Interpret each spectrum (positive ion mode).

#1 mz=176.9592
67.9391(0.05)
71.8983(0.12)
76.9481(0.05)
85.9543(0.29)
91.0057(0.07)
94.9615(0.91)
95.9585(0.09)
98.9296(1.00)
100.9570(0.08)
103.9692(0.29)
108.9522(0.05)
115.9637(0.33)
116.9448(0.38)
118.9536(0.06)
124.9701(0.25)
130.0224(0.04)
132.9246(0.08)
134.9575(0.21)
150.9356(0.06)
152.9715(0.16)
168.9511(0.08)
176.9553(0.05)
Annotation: Reads as inorganic or metal-containing ion. tR 166 s.

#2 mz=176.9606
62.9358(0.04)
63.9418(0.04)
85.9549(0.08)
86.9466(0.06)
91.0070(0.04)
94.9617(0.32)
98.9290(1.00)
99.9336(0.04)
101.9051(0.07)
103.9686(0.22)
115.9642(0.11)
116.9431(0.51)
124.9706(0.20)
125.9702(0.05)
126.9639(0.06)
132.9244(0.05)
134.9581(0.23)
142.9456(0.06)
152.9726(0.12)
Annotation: Reads as inorganic or metal-containing ion. tR 210 s.

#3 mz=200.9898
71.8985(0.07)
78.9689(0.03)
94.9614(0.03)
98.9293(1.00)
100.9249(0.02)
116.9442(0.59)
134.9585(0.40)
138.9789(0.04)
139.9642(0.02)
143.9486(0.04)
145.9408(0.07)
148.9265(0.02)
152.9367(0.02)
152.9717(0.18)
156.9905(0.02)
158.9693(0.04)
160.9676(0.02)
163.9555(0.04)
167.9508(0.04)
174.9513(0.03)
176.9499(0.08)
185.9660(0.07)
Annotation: Reads as inorganic or metal-containing ion. tR 149 s.

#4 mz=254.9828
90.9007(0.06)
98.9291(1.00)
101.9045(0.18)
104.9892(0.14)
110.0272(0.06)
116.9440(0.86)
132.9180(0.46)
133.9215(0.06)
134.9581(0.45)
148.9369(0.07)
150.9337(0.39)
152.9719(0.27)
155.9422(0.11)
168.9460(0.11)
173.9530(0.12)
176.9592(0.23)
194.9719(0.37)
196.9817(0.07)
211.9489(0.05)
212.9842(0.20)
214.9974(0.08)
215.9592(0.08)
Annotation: Reads as inorganic or metal-containing ion. tR 122 s.

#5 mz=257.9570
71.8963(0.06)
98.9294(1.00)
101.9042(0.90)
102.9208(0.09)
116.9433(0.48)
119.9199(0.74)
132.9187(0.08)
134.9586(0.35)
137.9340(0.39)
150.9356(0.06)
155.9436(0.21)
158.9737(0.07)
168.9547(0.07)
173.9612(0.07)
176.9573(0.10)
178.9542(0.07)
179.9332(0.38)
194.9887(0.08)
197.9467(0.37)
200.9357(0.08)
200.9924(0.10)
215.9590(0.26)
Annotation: Reads as inorganic or metal-containing ion. tR 245 s.

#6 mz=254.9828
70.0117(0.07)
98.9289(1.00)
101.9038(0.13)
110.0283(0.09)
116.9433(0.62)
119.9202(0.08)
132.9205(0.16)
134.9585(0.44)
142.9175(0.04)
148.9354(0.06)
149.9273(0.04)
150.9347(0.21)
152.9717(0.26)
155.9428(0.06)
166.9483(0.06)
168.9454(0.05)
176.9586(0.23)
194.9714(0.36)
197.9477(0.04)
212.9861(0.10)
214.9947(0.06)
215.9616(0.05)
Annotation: Reads as inorganic or metal-containing ion. tR 153 s.

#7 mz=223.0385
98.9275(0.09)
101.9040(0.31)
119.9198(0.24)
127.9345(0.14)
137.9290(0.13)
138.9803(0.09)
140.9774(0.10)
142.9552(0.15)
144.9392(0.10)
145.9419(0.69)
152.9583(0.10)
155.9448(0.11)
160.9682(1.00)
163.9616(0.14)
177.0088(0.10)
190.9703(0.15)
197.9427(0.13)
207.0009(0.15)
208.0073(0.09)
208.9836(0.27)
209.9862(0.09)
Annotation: Reads as inorganic or metal-containing ion. tR 243 s.

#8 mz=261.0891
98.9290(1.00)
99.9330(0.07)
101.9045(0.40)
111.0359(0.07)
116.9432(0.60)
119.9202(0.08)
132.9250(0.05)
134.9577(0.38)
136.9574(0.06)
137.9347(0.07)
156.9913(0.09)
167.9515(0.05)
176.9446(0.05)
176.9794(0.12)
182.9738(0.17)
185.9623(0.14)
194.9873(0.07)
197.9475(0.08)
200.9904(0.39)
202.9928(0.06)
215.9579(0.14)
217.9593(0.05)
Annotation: Reads as inorganic or metal-containing ion. tR 231 s.

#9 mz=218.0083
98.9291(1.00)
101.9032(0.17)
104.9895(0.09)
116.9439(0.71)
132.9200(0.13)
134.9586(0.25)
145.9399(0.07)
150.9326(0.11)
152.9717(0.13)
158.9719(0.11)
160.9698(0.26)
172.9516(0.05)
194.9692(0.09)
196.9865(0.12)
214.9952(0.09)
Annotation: Reads as inorganic or metal-containing ion. tR 245 s.

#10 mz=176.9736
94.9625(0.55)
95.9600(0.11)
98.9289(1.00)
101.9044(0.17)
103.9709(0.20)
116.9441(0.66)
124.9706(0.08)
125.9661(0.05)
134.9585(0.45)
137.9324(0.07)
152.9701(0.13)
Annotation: Reads as inorganic or metal-containing ion. tR 203 s.

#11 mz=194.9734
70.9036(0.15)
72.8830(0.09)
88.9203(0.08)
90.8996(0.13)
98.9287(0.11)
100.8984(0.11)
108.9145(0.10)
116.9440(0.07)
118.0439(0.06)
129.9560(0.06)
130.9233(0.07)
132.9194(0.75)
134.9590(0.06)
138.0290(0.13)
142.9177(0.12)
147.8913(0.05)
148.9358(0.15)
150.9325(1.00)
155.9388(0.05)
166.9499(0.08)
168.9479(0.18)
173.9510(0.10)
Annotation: Reads as inorganic or metal-containing ion. tR 133 s.

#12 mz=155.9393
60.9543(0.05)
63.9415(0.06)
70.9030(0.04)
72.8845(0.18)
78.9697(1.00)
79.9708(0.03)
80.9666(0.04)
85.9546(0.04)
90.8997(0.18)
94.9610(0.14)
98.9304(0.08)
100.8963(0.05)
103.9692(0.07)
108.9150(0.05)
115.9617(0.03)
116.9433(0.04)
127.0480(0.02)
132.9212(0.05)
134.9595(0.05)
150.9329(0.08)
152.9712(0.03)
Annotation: Reads as inorganic or metal-containing ion. tR 155 s.

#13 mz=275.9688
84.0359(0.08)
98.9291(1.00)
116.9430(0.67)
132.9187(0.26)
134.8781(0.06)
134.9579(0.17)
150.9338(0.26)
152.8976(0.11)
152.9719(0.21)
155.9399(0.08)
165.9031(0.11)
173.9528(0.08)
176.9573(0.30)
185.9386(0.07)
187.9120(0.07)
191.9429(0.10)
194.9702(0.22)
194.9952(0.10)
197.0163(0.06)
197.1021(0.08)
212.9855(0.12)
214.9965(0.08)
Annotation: Reads as inorganic or metal-containing ion. tR 149 s.

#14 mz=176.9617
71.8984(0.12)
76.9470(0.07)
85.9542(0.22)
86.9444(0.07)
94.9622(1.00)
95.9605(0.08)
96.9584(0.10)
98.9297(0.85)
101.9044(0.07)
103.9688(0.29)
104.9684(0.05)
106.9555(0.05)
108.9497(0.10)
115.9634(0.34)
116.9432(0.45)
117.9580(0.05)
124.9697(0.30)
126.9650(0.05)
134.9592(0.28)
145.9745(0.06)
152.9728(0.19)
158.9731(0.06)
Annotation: Reads as inorganic or metal-containing ion. tR 175 s.

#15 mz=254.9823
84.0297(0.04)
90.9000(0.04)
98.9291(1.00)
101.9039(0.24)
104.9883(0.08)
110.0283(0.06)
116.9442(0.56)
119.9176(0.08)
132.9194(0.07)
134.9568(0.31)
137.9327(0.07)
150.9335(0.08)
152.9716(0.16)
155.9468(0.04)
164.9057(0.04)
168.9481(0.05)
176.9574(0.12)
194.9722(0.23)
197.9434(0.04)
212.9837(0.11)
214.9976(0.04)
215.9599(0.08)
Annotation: Reads as inorganic or metal-containing ion. tR 199 s.

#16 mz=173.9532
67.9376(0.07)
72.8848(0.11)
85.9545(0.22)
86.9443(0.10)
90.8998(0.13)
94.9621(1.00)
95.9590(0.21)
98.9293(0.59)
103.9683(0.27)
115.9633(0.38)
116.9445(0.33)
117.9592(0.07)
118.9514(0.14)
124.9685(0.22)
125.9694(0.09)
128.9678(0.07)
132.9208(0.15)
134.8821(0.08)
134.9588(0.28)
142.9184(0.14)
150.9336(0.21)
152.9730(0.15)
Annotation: Reads as inorganic or metal-containing ion. tR 123 s.

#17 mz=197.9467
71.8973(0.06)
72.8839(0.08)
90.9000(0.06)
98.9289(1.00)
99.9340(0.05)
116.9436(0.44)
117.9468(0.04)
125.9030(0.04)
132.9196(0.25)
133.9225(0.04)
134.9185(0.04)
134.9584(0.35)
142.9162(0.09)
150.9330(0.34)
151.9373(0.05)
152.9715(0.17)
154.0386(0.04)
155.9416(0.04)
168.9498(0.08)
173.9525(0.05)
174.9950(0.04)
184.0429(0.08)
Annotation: Reads as inorganic or metal-containing ion. tR 255 s.

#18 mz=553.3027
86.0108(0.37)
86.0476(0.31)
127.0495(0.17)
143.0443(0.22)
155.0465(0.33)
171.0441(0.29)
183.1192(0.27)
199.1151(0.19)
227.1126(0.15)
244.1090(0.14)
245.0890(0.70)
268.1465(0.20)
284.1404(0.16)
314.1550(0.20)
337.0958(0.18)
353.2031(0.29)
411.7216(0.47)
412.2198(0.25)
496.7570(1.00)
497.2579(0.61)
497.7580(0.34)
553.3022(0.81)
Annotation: No annotation. tR 157 s.

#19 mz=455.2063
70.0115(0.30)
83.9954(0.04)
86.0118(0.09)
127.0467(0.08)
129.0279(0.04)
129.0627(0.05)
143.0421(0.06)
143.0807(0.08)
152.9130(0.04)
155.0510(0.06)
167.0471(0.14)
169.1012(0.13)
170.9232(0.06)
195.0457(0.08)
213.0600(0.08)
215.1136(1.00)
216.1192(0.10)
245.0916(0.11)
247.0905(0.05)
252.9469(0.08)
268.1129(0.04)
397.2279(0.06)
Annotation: Not annotated. tR 142 s.

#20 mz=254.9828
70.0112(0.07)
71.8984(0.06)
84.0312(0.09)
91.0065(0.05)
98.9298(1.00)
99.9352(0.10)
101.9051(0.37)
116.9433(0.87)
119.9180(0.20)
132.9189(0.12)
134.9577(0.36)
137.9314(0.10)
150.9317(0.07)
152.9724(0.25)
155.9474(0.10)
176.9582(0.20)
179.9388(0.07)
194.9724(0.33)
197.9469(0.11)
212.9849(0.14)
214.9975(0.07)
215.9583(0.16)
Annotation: Reads as inorganic or metal-containing ion. tR 240 s.

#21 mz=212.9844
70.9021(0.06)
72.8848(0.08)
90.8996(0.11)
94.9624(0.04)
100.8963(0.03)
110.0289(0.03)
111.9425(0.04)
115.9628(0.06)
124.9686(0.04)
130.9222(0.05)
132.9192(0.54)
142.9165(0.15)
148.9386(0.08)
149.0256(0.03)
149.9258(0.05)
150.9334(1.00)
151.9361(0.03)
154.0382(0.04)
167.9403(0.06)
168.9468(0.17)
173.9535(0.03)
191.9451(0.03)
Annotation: Reads as inorganic or metal-containing ion. tR 133 s.

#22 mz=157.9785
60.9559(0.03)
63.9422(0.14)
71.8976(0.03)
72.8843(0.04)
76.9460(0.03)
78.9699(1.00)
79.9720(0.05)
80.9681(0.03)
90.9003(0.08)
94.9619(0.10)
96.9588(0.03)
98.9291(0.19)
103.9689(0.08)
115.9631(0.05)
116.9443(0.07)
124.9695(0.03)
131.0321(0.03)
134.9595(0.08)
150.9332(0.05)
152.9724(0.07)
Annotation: Reads as inorganic or metal-containing ion. tR 213 s.

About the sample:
Source: Bifidobacterium longum subsp. infantis
Instrument: impact HD
Setting: anaerobic
Time: 48 h
Medium: diluted BHI
Strain: ATCC 15697
Extract: 50% methanol-water
Treatment: no supplement (control)
Project: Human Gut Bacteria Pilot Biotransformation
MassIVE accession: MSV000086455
